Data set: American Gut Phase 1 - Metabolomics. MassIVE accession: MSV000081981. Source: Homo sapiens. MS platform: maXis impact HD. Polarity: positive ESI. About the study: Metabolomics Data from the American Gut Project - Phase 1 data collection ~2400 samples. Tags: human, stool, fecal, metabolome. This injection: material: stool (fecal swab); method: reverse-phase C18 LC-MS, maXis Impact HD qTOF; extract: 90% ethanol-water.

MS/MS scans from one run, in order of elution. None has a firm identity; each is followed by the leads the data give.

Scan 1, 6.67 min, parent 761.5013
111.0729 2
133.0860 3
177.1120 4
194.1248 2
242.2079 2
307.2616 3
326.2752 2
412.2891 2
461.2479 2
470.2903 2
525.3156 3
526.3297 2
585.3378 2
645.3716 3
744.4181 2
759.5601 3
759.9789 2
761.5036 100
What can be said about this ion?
Ion formula probably C40H73O13+. This scan alone may not settle the call.

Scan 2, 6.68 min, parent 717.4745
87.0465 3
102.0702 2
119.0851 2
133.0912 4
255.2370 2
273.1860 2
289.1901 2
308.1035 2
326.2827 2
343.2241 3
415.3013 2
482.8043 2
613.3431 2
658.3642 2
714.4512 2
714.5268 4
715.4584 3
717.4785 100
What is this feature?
Ion formula probably C38H69O12+. This scan alone may not settle the call.

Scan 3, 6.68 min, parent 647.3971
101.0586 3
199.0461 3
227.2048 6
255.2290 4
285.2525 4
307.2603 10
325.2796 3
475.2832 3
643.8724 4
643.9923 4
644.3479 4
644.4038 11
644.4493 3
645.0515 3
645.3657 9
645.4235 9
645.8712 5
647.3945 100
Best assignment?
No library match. No formula scored well.

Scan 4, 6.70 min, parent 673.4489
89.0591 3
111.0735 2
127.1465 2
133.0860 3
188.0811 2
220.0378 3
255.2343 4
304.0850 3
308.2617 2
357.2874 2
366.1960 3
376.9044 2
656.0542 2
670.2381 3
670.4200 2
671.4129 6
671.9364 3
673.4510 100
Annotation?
Ion formula probably C36H65O11+. This scan alone may not settle the call.

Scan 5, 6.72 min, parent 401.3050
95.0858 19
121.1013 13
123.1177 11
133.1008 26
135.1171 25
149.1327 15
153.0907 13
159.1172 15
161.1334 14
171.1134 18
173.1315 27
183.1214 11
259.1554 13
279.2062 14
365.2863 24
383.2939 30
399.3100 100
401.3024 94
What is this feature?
Ion formula C26H41O3+; adduct and structure open. Class: Steroids and steroid derivatives. (p = 0.99).
Structure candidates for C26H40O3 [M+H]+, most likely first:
  Inecalcitol, CC(CC#CC(C)(C)O)C1CCC2C(=CC=C3CC(O)CC(O)C3)CCCC21C, p=14%
  CC(CCCCC(=O)O)C1CCC2C3CC=C4CC(O)C=CC4(C)C3CCC12C, p=4%
  other, p=82%
Peaks:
  95.0858: C7H11+
  121.1013: C9H13+
  123.1177: C9H15+
  133.1008: C10H13+
  135.1171: C10H15+
  149.1327: C11H17+
  153.0907: C9H13O2+
  159.1172: C12H15+
  161.1334: C12H17+
  173.1315: C13H17+
  383.2939: C26H39O2+
  401.3024: precursor

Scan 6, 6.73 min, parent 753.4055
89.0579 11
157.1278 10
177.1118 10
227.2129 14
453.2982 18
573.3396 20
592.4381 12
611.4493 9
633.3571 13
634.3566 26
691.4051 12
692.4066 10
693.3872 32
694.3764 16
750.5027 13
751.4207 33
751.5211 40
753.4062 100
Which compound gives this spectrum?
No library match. No formula scored well. Mass differences fit C2H4O2 to 693.3872, C6H12O6 to 573.3396.

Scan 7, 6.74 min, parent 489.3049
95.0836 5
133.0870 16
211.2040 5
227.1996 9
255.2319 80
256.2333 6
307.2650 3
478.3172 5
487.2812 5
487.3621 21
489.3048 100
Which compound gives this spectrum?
Ion formula probably C25H45O9+. This spectrum alone may not be enough to confirm it. (p = 0.74).
Peaks:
  227.1996: C14H27O2+
  255.2319: C16H31O2+
  307.2650: C20H35O2+
  489.3048: precursor

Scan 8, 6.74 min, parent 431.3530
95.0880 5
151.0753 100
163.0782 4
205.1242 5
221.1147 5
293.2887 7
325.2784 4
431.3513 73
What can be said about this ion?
Ion formula probably C28H47O3+. (p = 0.60).
Peaks:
  151.0753: C9H11O2+
  431.3513: precursor

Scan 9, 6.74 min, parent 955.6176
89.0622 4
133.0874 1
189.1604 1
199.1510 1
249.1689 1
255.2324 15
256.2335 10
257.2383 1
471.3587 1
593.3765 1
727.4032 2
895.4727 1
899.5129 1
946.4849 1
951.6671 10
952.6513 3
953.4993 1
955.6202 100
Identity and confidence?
Ion formula probably C46H92NaO18+. This ion alone may not settle the call.

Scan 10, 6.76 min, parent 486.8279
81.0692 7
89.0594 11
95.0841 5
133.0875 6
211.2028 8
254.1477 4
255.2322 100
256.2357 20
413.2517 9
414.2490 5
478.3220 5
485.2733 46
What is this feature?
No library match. No formula scored well. Low-mass fragments fit 89.0594 C4H9O2+, 81.0692 C6H9+.

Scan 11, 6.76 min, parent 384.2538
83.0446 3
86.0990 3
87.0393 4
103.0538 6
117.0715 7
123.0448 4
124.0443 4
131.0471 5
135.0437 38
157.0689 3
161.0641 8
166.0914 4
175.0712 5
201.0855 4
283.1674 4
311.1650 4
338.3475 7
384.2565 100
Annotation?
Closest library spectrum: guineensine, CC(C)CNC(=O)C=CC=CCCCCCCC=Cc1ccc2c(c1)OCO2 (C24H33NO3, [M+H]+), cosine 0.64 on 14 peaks; too weak to name it. No formula scored well. Low-mass fragments fit 123.0448 C7H7O2+, 103.0538 C8H7+.

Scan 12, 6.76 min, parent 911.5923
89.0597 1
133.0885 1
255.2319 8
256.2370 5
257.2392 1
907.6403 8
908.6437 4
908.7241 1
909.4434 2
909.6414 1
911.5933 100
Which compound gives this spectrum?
Likely CCCCCCCCCCCCCC(=O)OCCOCCOCCOCCOCCOCCOCCOCCOCCOCCOCCOCCOCCOCCOCCO or a close isomer (C44H88O17, [M+Na]+).

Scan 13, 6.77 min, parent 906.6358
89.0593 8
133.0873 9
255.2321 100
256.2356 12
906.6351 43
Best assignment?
Likely CCCCCCCCCCCCCC(=O)OCCOCCOCCOCCOCCOCCOCCOCCOCCOCCOCCOCCOCCOCCOCCO or a close isomer (C44H88O17, [M+NH4]+). Class: Fatty Acyls. (p = 0.78).
Structure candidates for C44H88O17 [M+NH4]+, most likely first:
  CCCCCCCCCCCCCC(=O)OCCOCCOCCOCCOCCOCCOCCOCCOCCOCCOCCOCCOCCOCCOCCO, p=78%
  other, p=22%
Peaks:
  89.0593: C4H9O2+
  255.2321: C16H31O2+
  906.6351: precursor

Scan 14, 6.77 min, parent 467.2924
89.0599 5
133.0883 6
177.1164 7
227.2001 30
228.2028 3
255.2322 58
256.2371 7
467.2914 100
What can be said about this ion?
Ion formula probably C28H39N2O4+. This scan alone may not settle the call. (p = 0.78).
Peaks:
  227.2001: C14H27O2+
  255.2322: C16H31O2+
  467.2914: precursor

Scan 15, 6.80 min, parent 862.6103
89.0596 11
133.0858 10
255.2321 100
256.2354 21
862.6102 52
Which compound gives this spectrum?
Likely CCCCCCCCCCCCCC(=O)OCCOCCOCCOCCOCCOCCOCCOCCOCCOCCOCCOCCOCCOCCO or a close isomer (C42H84O16, [M+NH4]+). Class: Fatty Acyls. (p = 0.78).
Structure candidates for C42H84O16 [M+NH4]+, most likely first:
  CCCCCCCCCCCCCC(=O)OCCOCCOCCOCCOCCOCCOCCOCCOCCOCCOCCOCCOCCOCCO, p=78%
  other, p=22%
Peaks:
  89.0596: C4H9O2+
  133.0858: C6H13O3+
  255.2321: C16H31O2+
  862.6102: precursor

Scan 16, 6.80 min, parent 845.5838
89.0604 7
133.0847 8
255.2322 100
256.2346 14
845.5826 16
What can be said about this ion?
[M+H]+ of C42H84O16; a weak lead is CCCCCCCCCCCCCC(=O)OCCOCCOCCOCCOCCOCCOCCOCCOCCOCCOCCOCCOCCOCCO or something close to it. (p = 0.62).
Structure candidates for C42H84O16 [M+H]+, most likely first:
  CCCCCCCCCCCCCC(=O)OCCOCCOCCOCCOCCOCCOCCOCCOCCOCCOCCOCCOCCOCCO, p=62%
  other, p=38%
Peaks:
  89.0604: C4H9O2+
  255.2322: C16H31O2+
  845.5826: precursor

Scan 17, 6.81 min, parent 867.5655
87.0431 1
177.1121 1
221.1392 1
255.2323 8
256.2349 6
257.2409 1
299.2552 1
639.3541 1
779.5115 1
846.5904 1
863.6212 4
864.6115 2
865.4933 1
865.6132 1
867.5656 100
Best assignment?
Ion formula probably C42H84NaO16+. This ion alone may not settle the call.

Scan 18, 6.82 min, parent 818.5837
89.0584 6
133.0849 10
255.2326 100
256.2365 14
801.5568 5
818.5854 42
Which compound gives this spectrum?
Likely CCCCCCCCCCCCCC(=O)OCCOCCOCCOCCOCCOCCOCCOCCOCCOCCOCCOCCOCCO or a close isomer (C40H80O15, [M+NH4]+). (p = 0.78).
Structure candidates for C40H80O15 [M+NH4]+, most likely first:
  CCCCCCCCCCCCCC(=O)OCCOCCOCCOCCOCCOCCOCCOCCOCCOCCOCCOCCOCCO, p=78%
  other, p=22%
Peaks:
  133.0849: C6H13O3+
  255.2326: C16H31O2+
  801.5568: C40H81O15+
  818.5854: precursor

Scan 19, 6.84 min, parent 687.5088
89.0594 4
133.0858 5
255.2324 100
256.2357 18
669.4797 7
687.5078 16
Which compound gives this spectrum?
Ion formula probably C35H73O12+. What was isolated is the M+2 isotope of that ion. (p = 0.70)

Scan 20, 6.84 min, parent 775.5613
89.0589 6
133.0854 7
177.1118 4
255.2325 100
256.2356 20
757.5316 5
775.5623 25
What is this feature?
Ion formula probably C39H81O14+. What was isolated is the M+2 isotope of that ion. (p = 0.68)

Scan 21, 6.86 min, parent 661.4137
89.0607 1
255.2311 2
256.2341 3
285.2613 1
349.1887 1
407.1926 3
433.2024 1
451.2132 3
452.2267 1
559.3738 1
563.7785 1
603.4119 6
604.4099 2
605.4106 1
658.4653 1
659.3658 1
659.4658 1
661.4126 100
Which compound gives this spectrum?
Ion formula C32H62NaO12+; adduct and structure open. This scan alone may not settle the call.

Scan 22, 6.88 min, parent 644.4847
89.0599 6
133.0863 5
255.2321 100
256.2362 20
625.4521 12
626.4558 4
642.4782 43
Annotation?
Ion formula probably C34H71KNO7+. This ion alone may not settle the call. (p = 0.71).
Peaks:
  255.2321: C16H31O2+

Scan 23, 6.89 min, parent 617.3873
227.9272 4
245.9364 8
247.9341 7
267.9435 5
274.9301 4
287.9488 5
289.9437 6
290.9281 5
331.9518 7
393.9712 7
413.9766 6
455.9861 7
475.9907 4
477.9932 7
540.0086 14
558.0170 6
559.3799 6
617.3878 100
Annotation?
Ion formula probably C30H58NaO11+. This scan alone may not settle the call.

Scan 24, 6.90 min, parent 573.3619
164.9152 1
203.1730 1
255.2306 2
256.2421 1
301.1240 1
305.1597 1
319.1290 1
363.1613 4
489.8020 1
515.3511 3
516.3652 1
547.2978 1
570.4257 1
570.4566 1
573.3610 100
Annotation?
Ion formula C28H54NaO10+; adduct and structure open. This scan alone may not settle the call.

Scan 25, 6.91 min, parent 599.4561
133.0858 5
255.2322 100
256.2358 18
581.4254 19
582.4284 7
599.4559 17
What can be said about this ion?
Ion formula probably C31H65O10+. What was isolated is the M+2 isotope of that ion. (p = 0.63)
